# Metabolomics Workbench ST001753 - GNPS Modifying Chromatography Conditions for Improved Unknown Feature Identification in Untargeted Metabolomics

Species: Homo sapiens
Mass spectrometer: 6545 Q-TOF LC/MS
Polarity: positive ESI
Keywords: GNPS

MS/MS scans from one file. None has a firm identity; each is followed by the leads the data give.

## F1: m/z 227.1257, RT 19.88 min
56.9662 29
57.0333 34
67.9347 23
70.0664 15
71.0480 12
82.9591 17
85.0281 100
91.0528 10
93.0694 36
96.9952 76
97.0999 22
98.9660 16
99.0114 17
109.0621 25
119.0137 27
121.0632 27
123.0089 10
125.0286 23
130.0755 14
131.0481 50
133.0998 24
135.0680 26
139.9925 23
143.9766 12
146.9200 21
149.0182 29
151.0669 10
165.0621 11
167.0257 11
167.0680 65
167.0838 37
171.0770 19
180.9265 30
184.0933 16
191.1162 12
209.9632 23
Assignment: By mass alone: 93.0694 C7H9+, 85.0281 C4H5O2+, 57.0333 C3H5O+.

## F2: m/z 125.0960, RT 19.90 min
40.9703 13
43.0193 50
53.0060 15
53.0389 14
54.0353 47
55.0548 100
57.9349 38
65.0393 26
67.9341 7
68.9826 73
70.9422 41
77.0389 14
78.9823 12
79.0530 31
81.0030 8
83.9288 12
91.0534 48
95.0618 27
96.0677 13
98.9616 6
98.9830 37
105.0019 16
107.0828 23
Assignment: Composition C8H13O+; not identified further. Much of the strong signal is not assigned to this ion.

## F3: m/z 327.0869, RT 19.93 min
45.0346 12
56.0486 10 C3H6N+
69.0693 9 C5H9+
81.0700 5 C6H9+
87.0999 8
89.0621 12
98.9834 45
99.9854 5
116.0691 5
133.0831 6
140.1184 3
151.0373 4
151.0705 7 C4H11N2O4+
161.1314 8
177.0205 15 C6H9O4S+
182.0482 60 C5H12NO4S+
188.0556 10 C8H6N5O+
193.0528 11 C7H13O4S+
195.1003 5
199.0269 10
208.0286 100 C7H6N5OS+
209.0291 6
237.9914 7
242.1682 8
245.0197 12 C6H7N5O4S+•
254.0907 3
267.0362 5
269.1366 9
280.8237 6
290.1809 9
298.0982 4
312.0931 5
327.0900 7 precursor
Assignment: Best ion formula, uncertain: C11H15N6O4S+. Confidence 0.57.
Structure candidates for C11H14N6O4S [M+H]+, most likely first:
- CSc1nc(NC(=O)NC(C(=O)O)C(C)O)c2[nH]cnc2n1, p=0.29
- other, p=0.71

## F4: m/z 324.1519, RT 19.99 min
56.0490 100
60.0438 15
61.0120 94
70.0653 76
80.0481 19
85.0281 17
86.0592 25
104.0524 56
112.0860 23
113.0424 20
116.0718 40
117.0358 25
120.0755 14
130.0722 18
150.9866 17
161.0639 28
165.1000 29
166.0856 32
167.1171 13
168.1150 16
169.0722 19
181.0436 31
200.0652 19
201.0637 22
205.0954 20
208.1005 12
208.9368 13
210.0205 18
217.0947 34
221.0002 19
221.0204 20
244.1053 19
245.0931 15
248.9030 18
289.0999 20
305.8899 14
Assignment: By mass alone: 112.0860 C5H10N3+, 86.0592 C4H8NO+, 85.0281 C4H5O2+, 70.0653 C4H8N+, 60.0438 C2H6NO+, 56.0490 C3H6N+.

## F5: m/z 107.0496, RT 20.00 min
41.0390 13 C3H5+ loss of C4H2O
44.9909 7
55.0540 18
62.0166 12
62.9832 12
65.0372 4
67.0544 11
71.9301 4
77.0385 100 C6H5+ loss of CH2O
79.0535 23 C6H7+ loss of CO
82.9801 5
91.0535 28
105.0698 10
107.0475 11
Assignment: Best ion formula, uncertain: C7H7O+. Confidence 0.90.

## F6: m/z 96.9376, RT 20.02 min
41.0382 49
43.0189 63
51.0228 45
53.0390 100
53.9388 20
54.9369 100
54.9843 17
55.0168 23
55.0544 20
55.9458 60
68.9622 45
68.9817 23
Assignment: Unknown.

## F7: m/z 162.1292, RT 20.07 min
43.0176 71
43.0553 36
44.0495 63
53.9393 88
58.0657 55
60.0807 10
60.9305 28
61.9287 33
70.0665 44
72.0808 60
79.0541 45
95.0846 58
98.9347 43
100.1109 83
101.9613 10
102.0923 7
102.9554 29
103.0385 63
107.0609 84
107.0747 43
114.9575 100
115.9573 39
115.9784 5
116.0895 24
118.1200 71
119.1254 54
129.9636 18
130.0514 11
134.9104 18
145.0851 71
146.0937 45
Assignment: By mass alone: 79.0541 C6H7+, 72.0808 C4H10N+, 60.0807 C3H10N+, 58.0657 C3H8N+, 44.0495 C2H6N+.

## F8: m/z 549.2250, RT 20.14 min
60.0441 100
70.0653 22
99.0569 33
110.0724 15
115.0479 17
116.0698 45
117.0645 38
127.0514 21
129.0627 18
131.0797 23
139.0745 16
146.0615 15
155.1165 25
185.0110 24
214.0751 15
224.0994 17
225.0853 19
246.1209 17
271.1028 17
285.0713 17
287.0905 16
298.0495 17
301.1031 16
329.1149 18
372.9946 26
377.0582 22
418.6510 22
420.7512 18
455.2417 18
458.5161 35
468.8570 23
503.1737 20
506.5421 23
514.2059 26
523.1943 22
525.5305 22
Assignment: By mass alone: 116.0698 C5H10NO2+, 70.0653 C4H8N+, 60.0441 C2H6NO+.

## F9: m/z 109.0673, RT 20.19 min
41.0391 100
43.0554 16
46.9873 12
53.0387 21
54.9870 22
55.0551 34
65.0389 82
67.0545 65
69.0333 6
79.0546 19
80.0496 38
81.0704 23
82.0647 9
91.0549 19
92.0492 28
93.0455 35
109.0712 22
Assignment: By mass alone: 91.0549 C7H7+, 41.0391 C3H5+.

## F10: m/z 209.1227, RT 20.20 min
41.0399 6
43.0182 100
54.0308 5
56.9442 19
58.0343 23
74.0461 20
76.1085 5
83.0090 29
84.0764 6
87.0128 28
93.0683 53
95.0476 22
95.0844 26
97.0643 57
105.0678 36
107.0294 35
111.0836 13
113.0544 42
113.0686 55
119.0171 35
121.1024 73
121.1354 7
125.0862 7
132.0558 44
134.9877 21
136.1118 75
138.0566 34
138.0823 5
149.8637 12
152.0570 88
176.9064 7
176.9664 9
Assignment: By mass alone: 136.1118 C9H14N+.

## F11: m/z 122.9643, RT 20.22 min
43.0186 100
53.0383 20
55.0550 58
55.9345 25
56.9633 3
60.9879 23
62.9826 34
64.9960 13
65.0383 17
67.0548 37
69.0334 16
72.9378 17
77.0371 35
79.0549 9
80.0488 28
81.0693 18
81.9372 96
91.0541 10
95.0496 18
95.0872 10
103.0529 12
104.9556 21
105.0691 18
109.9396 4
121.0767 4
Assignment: Probably not a sample metabolite as such: iron adduct ion, FeC3H3N2+. Confidence 0.94.

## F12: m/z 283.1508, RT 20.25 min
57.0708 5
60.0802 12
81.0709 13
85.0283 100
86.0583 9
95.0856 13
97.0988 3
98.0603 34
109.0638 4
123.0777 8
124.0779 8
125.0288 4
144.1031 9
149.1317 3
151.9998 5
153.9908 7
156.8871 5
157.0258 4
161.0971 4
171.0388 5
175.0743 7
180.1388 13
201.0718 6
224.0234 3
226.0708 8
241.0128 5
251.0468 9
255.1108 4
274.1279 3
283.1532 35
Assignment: By mass alone: 95.0856 C7H11+, 85.0283 C4H5O2+, 60.0802 C3H10N+.

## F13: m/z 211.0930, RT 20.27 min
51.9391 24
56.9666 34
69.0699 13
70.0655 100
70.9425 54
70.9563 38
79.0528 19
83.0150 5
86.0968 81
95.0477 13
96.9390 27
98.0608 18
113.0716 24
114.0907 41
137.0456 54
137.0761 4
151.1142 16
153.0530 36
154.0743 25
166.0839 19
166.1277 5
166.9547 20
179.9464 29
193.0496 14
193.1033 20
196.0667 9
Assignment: By mass alone: 137.0456 C5H5N4O+, 69.0699 C5H9+.

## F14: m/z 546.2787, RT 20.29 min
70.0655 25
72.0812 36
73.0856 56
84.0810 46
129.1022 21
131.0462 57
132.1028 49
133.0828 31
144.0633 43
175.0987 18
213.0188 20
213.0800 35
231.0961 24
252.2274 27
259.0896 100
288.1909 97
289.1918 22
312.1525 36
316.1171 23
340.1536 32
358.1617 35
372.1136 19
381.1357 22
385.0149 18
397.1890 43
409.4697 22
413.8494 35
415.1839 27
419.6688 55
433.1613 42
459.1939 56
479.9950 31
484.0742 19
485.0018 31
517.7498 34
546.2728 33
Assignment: By mass alone: 129.1022 C6H13N2O+, 84.0810 C5H10N+, 72.0812 C4H10N+, 70.0655 C4H8N+.

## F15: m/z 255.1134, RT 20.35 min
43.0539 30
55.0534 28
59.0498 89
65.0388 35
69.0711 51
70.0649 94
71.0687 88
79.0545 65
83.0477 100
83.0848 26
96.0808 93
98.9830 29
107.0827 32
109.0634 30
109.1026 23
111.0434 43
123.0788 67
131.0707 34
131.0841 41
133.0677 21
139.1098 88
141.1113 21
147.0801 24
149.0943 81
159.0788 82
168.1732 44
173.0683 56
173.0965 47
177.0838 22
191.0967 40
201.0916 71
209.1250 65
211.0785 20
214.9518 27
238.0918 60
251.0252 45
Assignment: Losses from the precursor: CH2O2 + H2O to 191.0967. By mass alone: 96.0808 C6H10N+, 83.0848 C6H11+, 79.0545 C6H7+, 70.0649 C4H8N+, 65.0388 C5H5+, 59.0498 C3H7O+, 55.0534 C4H7+, 43.0539 C3H7+.

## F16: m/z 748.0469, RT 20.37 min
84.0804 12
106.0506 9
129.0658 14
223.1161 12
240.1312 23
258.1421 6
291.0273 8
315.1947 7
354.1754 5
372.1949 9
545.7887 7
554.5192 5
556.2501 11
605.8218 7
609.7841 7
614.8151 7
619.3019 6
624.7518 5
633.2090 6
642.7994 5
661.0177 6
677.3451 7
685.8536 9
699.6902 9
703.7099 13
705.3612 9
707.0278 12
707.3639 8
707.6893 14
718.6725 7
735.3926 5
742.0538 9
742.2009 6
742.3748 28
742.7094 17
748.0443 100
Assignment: By mass alone: 129.0658 C5H9N2O2+, 106.0506 C3H8NO3+, 84.0804 C5H10N+.
